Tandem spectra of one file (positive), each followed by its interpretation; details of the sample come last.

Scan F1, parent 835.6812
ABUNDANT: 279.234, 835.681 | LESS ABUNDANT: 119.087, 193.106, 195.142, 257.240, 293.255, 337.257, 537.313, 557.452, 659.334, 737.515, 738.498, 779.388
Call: Best ion formula, uncertain: C54H91O6+. Retention time: 360 s.

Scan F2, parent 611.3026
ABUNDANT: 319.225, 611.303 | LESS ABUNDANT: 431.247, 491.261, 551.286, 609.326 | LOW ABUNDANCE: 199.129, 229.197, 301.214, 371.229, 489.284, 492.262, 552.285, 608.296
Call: C29H48NaO12+; most likely C29H48O12 as [M+Na]+. No structure assigned. A better scan would help confirm this. Confidence 0.79. Retention time: 361 s.
Peak formulas, by exact mass: 301.214 C18H30NaO2+; 319.225 C18H32NaO3+; 371.229 C16H35O9+; 431.247 C18H39O11+ (loss of C11H9NaO); 491.261 C25H40NaO8+ (loss of C4H8O4); 611.303 precursor

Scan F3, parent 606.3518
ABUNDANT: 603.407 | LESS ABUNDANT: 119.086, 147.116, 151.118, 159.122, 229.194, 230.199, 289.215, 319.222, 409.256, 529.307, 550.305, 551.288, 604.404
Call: Best ion formula, uncertain: C29H52NO12+. A better scan would help confirm this. Some main peaks are unassigned, so the spectrum may be mixed. Retention time: 361 s.

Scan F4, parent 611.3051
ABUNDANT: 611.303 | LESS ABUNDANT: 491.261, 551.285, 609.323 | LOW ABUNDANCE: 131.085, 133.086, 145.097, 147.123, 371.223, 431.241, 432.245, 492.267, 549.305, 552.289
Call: Best ion formula, uncertain: C29H48NaO12+. A better scan would help confirm this. Confidence 0.79. Retention time: 362 s.
Peak formulas, by exact mass: 131.085 C10H11+; 133.086 C6H13O3+; 431.241 C23H36NaO6+ (loss of C6H12O6); 491.261 C25H40NaO8+ (loss of C4H8O4); 549.305 C28H46NaO9+ (loss of CH2O3); 551.285 C27H44NaO10+ (loss of C2H4O2); 611.303 precursor

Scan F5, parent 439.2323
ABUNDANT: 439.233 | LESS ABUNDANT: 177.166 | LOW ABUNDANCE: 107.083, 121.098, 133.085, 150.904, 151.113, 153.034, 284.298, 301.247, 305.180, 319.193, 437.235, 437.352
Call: Best ion formula, uncertain: C21H36NaO8+. A better scan would help confirm this. Retention time: 362 s.

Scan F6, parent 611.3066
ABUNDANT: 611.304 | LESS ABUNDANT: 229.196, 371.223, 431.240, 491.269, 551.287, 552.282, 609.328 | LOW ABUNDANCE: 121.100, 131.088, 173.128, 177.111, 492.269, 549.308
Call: Best ion formula, uncertain: C29H48NaO12+. A better scan would help confirm this. Retention time: 363 s.

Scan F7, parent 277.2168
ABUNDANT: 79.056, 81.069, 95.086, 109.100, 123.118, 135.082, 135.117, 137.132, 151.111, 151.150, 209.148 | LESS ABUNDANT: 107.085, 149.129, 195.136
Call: Low-mass fragments fit 137.132 C10H17+, 135.117 C10H15+, 95.086 C7H11+. No formula scored well. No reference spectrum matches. Retention time: 364 s.

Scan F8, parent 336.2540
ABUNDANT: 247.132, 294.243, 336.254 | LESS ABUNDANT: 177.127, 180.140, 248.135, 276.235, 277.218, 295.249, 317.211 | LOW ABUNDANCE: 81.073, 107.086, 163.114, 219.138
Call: C20H34NO3+; most likely C20H33NO3 as [M+H]+. No structure assigned. Retention time: 364 s.

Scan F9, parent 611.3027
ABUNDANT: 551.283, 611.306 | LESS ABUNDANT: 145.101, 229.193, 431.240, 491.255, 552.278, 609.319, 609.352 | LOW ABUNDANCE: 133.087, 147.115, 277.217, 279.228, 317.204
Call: Best ion formula, uncertain: C29H48NaO12+. A better scan would help confirm this. Confidence 0.87. Retention time: 364 s.
Peak formulas, by exact mass: 133.087 C6H13O3+; 145.101 C11H13+; 277.217 C18H29O2+; 431.240 C23H36NaO6+ (loss of C6H12O6); 551.283 C27H44NaO10+ (loss of C2H4O2); 611.306 precursor

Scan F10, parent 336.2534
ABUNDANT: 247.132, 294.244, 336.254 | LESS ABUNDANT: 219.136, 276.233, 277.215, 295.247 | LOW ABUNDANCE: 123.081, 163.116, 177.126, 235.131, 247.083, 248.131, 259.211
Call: C20H34NO3+; most likely C20H33NO3 as [M+H]+. No structure assigned. Retention time: 365 s.

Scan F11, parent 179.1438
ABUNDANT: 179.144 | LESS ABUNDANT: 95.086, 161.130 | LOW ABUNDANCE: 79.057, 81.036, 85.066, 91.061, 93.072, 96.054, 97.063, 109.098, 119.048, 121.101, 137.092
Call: Ion formula C12H19O+; adduct and structure open. Retention time: 367 s.

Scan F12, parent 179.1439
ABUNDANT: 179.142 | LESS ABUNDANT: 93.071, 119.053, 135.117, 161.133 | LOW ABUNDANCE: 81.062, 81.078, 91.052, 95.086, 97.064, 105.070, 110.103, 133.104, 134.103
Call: Ion formula C12H19O+; adduct and structure open. Retention time: 368 s.

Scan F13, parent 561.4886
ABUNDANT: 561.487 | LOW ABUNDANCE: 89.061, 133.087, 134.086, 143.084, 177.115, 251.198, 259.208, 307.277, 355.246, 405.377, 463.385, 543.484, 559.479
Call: Low-mass fragments fit 133.087 C6H13O3+. Commonly read as 133.087 (polyethylene glycol unit), though other structures fit. No formula scored well. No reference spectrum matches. Retention time: 368 s.

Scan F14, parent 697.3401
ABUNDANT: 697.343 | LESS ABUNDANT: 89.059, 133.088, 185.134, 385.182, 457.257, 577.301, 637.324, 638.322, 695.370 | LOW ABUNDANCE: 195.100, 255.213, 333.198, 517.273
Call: Best ion formula, uncertain: C33H54NaO14+. A better scan would help confirm this. Confidence 0.80. Retention time: 369 s.
Peak formulas, by exact mass: 89.059 C4H9O2+; 185.134 C14H17+; 195.100 C9H16NaO3+; 255.213 C19H27+; 385.182 C17H30NaO8+; 457.257 C25H38NaO6+; 697.343 precursor

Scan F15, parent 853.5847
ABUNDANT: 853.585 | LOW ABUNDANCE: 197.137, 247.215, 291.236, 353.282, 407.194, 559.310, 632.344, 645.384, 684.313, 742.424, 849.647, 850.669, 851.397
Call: Best ion formula, uncertain: C42H86NaO15+. Another ion of the same compound would help confirm this. Retention time: 369 s.

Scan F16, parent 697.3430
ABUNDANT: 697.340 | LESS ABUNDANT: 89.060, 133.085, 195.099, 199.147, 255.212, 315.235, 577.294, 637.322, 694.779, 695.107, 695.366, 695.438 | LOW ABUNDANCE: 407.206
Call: Best ion formula, uncertain: C33H54NaO14+. A better scan would help confirm this. Retention time: 370 s.

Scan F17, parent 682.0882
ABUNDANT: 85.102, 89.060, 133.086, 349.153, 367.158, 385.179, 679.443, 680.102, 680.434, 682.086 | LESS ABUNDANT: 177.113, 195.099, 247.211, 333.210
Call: Low-mass fragments fit 89.060 C4H9O2+, 85.102 C6H13+. Commonly read as 89.060 (polyethylene glycol unit), though other structures fit. No formula scored well. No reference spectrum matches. Retention time: 371 s.

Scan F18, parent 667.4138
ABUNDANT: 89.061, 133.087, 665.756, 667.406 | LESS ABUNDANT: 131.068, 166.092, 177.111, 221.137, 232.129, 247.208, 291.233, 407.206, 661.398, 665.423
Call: Low-mass fragments fit 133.087 C6H13O3+, 89.061 C4H9O2+. Commonly read as 133.087 (polyethylene glycol unit), 89.061 (polyethylene glycol unit), though other structures fit. No formula scored well. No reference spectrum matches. Retention time: 372 s.

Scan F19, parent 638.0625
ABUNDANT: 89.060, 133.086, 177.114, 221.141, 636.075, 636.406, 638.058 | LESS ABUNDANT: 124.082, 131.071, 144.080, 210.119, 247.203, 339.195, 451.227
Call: Low-mass fragments fit 144.080 C10H10N+, 133.086 C6H13O3+, 131.071 C6H11O3+, 89.060 C4H9O2+. Commonly read as 133.086 (polyethylene glycol unit), 89.060 (polyethylene glycol unit), though other structures fit. No formula scored well. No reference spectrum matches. Retention time: 372 s.

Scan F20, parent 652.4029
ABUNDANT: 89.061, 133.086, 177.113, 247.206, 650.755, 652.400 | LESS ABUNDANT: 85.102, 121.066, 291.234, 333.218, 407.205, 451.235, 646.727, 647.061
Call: Low-mass fragments fit 85.102 C6H13+. No formula scored well. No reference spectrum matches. Retention time: 373 s.

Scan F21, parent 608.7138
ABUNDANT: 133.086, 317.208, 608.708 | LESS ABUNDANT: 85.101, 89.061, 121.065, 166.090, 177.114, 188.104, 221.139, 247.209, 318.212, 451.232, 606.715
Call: Low-mass fragments fit 121.065 C8H9O+, 89.061 C4H9O2+, 85.101 C6H13+. Commonly read as 89.061 (polyethylene glycol unit), though other structures fit. No formula scored well. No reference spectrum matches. Retention time: 373 s.

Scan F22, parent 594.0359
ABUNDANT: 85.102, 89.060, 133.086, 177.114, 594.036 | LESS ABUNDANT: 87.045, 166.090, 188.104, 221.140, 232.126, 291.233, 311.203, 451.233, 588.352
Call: Low-mass fragments fit 89.060 C4H9O2+, 87.045 C4H7O2+, 85.102 C6H13+. Commonly read as 89.060 (polyethylene glycol unit), though other structures fit. No formula scored well. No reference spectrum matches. Retention time: 374 s.

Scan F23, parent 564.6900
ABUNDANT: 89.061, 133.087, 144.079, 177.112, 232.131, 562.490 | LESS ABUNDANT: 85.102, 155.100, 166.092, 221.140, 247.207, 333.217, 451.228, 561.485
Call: Low-mass fragments fit 133.087 C6H13O3+, 89.061 C4H9O2+, 85.102 C6H13+. Commonly read as 133.087 (polyethylene glycol unit), 89.061 (polyethylene glycol unit), though other structures fit. No formula scored well. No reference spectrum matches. Retention time: 374 s.

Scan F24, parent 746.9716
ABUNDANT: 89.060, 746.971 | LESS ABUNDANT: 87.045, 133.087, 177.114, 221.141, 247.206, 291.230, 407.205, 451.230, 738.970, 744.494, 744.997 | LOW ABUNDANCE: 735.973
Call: Low-mass fragments fit 133.087 C6H13O3+, 89.060 C4H9O2+, 87.045 C4H7O2+. Commonly read as 133.087 (polyethylene glycol unit), 89.060 (polyethylene glycol unit), though other structures fit. No formula scored well. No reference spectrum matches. Retention time: 376 s.

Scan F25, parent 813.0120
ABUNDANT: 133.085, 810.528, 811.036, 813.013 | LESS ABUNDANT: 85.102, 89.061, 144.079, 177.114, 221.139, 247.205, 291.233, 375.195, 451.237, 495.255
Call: Low-mass fragments fit 85.102 C6H13+. No formula scored well. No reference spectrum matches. Retention time: 376 s.

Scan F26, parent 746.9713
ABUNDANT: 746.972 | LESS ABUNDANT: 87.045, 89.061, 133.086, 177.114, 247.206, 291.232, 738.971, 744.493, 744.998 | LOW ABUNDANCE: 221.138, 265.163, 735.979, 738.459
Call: Low-mass fragments fit 133.086 C6H13O3+, 89.061 C4H9O2+. Commonly read as 133.086 (polyethylene glycol unit), 89.061 (polyethylene glycol unit), though other structures fit. No formula scored well. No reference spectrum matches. Retention time: 376 s.

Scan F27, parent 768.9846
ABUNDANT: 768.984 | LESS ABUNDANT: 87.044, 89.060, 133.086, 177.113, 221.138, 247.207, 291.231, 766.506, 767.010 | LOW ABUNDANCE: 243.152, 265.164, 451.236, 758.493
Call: Low-mass fragments fit 89.060 C4H9O2+, 87.044 C4H7O2+. Commonly read as 89.060 (polyethylene glycol unit), though other structures fit. No formula scored well. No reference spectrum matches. Retention time: 376 s.

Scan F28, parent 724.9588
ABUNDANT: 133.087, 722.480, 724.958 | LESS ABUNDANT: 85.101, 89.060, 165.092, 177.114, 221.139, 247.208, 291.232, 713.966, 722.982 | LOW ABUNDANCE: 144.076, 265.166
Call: Low-mass fragments fit 165.092 C10H13O2+, 133.087 C6H13O3+, 89.060 C4H9O2+, 85.101 C6H13+. Commonly read as 133.087 (polyethylene glycol unit), 89.060 (polyethylene glycol unit), though other structures fit. No formula scored well. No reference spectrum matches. Retention time: 376 s.

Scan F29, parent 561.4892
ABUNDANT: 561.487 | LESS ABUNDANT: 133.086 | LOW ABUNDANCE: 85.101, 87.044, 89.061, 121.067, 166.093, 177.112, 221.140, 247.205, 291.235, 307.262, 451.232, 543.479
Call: Best ion formula, uncertain: C36H65O4+. Confidence 0.56. Retention time: 377 s.
Peak formulas, by exact mass: 85.101 C6H13+; 87.044 C4H7O2+; 247.205 C17H27O+; 307.262 C20H35O2+; 543.479 C36H63O3+ (loss of H2O); 561.487 precursor

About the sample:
Organism or sample type: Homo sapiens
MS platform: maXis
Study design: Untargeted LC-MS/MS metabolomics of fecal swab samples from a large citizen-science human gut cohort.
Clinical group: unhealthy (not otherwise specified)
Material: feces
Extract: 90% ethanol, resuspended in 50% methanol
Dataset: AmericanGut3K dataset
Repository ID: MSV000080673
